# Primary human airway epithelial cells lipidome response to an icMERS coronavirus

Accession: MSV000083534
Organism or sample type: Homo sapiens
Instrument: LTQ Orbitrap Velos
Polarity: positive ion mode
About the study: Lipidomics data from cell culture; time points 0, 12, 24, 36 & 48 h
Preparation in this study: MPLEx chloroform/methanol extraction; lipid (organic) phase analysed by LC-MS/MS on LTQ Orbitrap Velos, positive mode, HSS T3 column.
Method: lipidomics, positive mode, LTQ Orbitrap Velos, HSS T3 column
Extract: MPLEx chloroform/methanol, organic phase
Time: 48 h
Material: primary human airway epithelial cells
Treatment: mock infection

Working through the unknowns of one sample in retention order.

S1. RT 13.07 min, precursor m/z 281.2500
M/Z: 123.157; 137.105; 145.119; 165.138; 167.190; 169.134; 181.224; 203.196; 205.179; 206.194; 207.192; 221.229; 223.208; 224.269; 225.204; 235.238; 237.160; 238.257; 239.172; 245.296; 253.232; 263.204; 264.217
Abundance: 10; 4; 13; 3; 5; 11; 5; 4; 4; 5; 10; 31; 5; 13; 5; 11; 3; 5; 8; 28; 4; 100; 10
Mass differences fit C2H4O2 to 221.229. No formula scored well. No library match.

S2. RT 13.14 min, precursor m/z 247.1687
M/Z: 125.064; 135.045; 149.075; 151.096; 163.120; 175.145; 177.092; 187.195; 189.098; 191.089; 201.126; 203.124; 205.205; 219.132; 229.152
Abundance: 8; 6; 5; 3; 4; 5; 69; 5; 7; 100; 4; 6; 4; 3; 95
Ion formula C16H23O2+; adduct and structure open. This scan alone may not settle the call. Some main peaks are unassigned, so the spectrum may be mixed.

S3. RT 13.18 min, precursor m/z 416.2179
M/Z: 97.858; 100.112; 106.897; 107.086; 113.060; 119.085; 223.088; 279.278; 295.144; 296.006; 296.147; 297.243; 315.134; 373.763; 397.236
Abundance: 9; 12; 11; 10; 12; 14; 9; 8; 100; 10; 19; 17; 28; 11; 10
Candidate ion formulas, none certain: C20H35NO6P+ (score 0.61, explains 61%). Top candidate: [M+H]+ of C20H34NO6P. Under C20H35NO6P+: fragments: 315.134 C15H24O5P+, 297.243 C18H33O3+, 295.144 C16H24O3P+, 119.085 C9H11+, 113.060 C6H9O2+, 107.086 C8H11+, 100.112 C6H14N+. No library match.

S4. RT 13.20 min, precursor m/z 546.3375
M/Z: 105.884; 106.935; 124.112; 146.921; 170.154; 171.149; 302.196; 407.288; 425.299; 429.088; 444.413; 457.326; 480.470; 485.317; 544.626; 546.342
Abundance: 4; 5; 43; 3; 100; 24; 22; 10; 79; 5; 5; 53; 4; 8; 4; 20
By mass alone: 124.112 C8H14N+. Candidate ion formulas, none certain: C27H52N3O4S2+ (score 0.10, explains 73%). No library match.

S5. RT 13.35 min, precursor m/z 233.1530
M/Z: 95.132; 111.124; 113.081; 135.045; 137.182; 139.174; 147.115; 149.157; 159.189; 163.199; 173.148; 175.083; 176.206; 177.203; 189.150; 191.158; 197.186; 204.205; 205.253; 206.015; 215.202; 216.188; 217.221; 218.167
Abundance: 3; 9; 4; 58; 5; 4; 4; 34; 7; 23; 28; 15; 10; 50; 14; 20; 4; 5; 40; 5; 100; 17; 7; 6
Ion formula C15H21O2+; adduct and structure open. This scan alone may not settle the call. Some main peaks are unassigned, so the spectrum may be mixed.

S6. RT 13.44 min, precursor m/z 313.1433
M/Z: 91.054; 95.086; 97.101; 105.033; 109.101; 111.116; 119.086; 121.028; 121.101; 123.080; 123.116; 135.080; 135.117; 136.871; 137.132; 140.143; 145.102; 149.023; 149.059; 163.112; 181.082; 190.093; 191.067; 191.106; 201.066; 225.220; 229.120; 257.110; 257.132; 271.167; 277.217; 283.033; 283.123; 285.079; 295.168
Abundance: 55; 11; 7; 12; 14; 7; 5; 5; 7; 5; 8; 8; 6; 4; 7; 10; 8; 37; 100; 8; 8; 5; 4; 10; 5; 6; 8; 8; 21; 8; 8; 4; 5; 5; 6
Ion formula probably C19H21O4+. (p = 0.84).
Peak formulas, by exact mass: 91.054 C7H7+ | 95.086 C7H11+ | 97.101 C7H13+ | 105.033 C7H5O+ | 109.101 C8H13+ | 111.116 C8H15+ | 119.086 C9H11+ | 121.028 C7H5O2+ | 121.101 C9H13+ | 123.080 C8H11O+ | 123.116 C9H15+ | 135.080 C9H11O+ | 135.117 C10H15+ | 145.102 C11H13+ | 149.023 C8H5O3+ | 149.059 C9H9O2+ | 163.112 C11H15O+ | 191.106 C12H15O2+
Ranked candidates for C19H20O4 [M+H]+: Benzyl butyl phthalate, CCCCOC(=O)c1ccccc1C(=O)OCc1ccccc1 (10%) | other (90%)

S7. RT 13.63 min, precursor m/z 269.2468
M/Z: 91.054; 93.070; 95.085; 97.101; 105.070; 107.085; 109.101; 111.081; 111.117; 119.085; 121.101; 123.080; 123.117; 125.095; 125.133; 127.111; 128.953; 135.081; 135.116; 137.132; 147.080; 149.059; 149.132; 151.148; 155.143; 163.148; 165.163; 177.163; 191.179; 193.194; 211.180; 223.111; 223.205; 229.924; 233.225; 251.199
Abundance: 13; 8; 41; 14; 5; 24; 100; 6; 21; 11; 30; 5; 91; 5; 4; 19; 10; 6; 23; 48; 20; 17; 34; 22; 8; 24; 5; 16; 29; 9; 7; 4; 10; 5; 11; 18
Likely formula C17H32O2 ([M+H]+, ion C17H33O2+). (p = 0.85).
Peak formulas, by exact mass: 91.054 C7H7+ | 93.070 C7H9+ | 95.085 C7H11+ | 97.101 C7H13+ | 105.070 C8H9+ | 107.085 C8H11+ | 109.101 C8H13+ | 111.081 C7H11O+ | 111.117 C8H15+ | 119.085 C9H11+ | 121.101 C9H13+ | 123.080 C8H11O+ | 123.117 C9H15+ | 125.095 C8H13O+ | 125.133 C9H17+ | 127.111 C8H15O+ | 135.116 C10H15+ | 137.132 C10H17+ | 151.148 C11H19+ | 155.143 C10H19O+ | 165.163 C12H21+ | 191.179 C14H23+ | 193.194 C14H25+ | 223.205 C15H27O+ | 233.225 C17H29+

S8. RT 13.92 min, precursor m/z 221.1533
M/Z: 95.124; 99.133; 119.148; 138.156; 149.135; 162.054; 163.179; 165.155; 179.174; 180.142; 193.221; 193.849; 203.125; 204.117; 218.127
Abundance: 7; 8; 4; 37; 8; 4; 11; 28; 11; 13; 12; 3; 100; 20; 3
Ion formula C14H21O2+; adduct and structure open. This scan alone may not settle the call. Some main peaks are unassigned, so the spectrum may be mixed.

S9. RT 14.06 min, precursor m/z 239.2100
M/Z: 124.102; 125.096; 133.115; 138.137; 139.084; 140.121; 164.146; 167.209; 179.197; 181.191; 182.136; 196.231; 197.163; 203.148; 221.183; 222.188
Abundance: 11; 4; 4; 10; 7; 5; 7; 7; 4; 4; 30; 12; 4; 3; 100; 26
Ion formula C14H27N2O+; adduct and structure open. This scan alone may not settle the call. Some main peaks are unassigned, so the spectrum may be mixed.

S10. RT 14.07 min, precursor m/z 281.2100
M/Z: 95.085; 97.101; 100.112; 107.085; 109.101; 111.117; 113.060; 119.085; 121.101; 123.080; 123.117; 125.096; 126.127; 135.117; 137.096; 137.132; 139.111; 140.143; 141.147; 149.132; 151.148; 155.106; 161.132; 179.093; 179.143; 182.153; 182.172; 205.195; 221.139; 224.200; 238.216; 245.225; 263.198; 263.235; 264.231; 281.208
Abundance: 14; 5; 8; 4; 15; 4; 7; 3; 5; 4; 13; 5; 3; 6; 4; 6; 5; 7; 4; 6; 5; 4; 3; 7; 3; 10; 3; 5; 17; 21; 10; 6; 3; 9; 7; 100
By mass alone: 161.132 C12H17+, 151.148 C11H19+, 149.132 C11H17+, 137.132 C10H17+, 135.117 C10H15+, 125.096 C8H13O+, 123.117 C9H15+, 123.080 C8H11O+, 121.101 C9H13+, 119.085 C9H11+, 113.060 C6H9O2+, 111.117 C8H15+, 109.101 C8H13+, 107.085 C8H11+, 100.112 C6H14N+, 97.101 C7H13+, 95.085 C7H11+. No formula scored well. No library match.

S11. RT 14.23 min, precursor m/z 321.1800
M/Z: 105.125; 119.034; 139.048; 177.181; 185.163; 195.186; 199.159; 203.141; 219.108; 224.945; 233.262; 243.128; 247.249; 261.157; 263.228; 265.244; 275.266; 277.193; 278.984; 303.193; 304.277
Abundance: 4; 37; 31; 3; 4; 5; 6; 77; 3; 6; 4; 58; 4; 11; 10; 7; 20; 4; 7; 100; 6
Ion formula probably C17H25N2O4+. This scan alone may not settle the call. Some main peaks are unassigned, so the spectrum may be mixed.

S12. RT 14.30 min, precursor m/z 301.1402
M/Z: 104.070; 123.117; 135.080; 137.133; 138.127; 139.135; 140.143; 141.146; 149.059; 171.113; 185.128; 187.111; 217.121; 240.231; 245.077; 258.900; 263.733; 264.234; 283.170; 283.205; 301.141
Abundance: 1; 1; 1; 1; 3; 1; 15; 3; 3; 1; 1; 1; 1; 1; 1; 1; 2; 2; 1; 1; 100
Ion formula probably C16H22NaO4+.

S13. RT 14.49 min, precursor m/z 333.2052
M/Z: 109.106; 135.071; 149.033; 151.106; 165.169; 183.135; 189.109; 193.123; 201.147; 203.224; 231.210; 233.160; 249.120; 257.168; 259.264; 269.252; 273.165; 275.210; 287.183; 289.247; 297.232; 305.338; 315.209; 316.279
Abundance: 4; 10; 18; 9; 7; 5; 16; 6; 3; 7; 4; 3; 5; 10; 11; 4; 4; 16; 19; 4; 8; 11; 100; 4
Ion formula C20H29O4+; adduct and structure open. This scan alone may not settle the call. Some main peaks are unassigned, so the spectrum may be mixed.

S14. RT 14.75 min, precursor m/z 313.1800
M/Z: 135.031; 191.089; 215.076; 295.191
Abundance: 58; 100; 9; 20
Ion formula C20H25O3+; adduct and structure open. This scan alone may not settle the call. Some main peaks are unassigned, so the spectrum may be mixed.

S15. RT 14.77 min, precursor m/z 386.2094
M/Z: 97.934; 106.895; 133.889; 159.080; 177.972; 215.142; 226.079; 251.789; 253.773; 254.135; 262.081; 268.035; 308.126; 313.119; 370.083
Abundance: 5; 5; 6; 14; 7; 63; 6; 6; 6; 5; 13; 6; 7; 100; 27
Candidate ion formulas, none certain: C18H32N3O4S+ (score 0.10, explains 44%). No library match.

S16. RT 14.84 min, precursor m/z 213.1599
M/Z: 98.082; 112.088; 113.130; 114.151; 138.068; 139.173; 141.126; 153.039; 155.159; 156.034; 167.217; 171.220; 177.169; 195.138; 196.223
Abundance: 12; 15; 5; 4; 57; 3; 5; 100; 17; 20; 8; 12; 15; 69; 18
Ion formula C11H21N2O2+; adduct and structure open. This scan alone may not settle the call. Some main peaks are unassigned, so the spectrum may be mixed.
